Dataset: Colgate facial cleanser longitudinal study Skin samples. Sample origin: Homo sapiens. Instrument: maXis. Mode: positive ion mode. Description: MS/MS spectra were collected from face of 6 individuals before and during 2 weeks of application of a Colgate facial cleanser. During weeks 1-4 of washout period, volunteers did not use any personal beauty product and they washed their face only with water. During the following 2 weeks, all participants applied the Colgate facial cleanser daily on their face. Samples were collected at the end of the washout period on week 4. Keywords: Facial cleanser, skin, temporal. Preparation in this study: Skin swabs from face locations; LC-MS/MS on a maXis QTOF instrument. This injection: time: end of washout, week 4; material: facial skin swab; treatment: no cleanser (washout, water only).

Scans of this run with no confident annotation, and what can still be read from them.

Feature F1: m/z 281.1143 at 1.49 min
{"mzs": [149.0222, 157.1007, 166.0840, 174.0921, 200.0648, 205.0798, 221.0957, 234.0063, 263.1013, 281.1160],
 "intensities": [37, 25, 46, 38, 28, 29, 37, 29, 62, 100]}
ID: Best ion formula, uncertain: C16H16F3O+.

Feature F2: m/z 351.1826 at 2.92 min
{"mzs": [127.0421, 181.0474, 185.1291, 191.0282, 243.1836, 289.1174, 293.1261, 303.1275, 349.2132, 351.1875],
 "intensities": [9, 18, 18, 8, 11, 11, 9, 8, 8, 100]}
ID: Unassigned.

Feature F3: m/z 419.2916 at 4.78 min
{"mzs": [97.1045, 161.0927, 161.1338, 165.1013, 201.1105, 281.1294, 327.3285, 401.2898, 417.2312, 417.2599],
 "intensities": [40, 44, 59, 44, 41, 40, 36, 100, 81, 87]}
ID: No annotation.

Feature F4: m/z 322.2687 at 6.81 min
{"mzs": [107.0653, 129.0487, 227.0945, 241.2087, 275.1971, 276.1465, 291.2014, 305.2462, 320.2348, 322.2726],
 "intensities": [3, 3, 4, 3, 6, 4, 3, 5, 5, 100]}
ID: Best ion formula, uncertain: C18H37NNaO2+. This ion alone may not settle the call.

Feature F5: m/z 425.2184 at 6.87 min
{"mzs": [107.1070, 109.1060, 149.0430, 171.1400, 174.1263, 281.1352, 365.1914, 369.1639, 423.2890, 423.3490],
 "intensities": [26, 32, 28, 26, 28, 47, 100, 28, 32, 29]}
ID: No annotation.

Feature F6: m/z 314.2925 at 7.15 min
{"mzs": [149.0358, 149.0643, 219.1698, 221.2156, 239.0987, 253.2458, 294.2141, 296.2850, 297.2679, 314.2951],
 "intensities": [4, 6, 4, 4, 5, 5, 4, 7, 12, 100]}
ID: Neutral losses: NH3 to 297.2679.

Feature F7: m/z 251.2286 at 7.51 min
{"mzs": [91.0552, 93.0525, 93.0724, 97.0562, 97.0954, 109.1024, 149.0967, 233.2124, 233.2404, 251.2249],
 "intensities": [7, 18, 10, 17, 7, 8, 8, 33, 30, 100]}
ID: No confident match or formula.

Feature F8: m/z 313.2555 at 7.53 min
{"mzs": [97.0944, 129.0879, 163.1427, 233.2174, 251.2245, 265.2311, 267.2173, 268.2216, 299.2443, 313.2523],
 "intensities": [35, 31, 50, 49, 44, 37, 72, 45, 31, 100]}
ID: Fragments with one fitting formula: 163.1427 C7H19N2O2+.

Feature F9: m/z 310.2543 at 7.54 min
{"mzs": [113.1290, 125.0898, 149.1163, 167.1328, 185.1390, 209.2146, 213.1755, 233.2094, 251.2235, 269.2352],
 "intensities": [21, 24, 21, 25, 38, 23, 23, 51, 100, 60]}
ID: No confident match or formula.

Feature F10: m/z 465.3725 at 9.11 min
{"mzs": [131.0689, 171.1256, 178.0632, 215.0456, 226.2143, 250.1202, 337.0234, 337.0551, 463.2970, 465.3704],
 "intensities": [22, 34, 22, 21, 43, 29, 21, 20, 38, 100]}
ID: Best ion formula, uncertain: C30H50NaO2+. This ion alone may not settle the call. Much of the strong signal is not assigned to this ion.
